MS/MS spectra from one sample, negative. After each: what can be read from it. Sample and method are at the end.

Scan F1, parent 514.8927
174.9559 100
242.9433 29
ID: Reads as inorganic or metal-containing ion. This scan alone may not settle the call. Estimated probability 0.78. It comes off at 24 s. CE 30.

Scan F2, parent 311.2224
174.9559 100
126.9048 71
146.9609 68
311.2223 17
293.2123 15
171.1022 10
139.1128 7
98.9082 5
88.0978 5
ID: Best ion formula, uncertain: C18H31O4-. This scan alone may not settle the call. Some main peaks are unassigned, so the spectrum may be mixed. The spectrum may be mixed. It comes off at 25 s. CE 30.

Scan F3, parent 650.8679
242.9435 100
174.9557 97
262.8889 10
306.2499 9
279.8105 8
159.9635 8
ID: Reads as inorganic or metal-containing ion. Estimated probability 0.65. It comes off at 25 s. CE 30.

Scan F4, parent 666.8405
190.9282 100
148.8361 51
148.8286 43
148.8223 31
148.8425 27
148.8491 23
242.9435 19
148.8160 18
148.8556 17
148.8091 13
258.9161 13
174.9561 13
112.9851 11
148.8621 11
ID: Reads as inorganic or metal-containing ion. Estimated probability 0.80. It comes off at 25 s. CE 30.

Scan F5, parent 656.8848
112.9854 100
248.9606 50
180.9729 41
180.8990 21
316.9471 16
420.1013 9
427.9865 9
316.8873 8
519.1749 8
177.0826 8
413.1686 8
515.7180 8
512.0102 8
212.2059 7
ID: Reads as inorganic or metal-containing ion. Estimated probability 0.80. It comes off at 26 s. CE 30.

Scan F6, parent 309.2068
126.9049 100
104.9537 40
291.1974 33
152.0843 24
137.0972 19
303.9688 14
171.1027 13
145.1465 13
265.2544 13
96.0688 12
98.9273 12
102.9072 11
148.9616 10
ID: Fragments: 291.1974 C18H27O3-, 171.1027 C9H15O3-, 137.0972 C9H13O-. Composition C18H29O4-; not identified further. Some main peaks are unassigned, so the spectrum may be mixed. The spectrum may be mixed. It comes off at 26 s. CE 30.

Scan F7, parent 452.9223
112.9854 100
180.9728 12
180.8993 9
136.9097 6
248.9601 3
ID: Reads as inorganic or metal-containing ion. Estimated probability 0.80. It comes off at 26 s. CE 30.

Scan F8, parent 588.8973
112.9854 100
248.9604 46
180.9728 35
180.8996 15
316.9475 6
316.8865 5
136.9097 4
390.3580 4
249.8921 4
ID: Reads as inorganic or metal-containing ion. Estimated probability 0.80. It comes off at 27 s. CE 30.

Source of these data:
Source: Helicoverpa armigera
Mass spectrometer: Thermo Fusion Tribrid Orbitrap
Material: whole larvae
Method: negative mode
Treatment: artificial diet (control)
Medium: artificial diet
Time: early response (0.5-6 h)
This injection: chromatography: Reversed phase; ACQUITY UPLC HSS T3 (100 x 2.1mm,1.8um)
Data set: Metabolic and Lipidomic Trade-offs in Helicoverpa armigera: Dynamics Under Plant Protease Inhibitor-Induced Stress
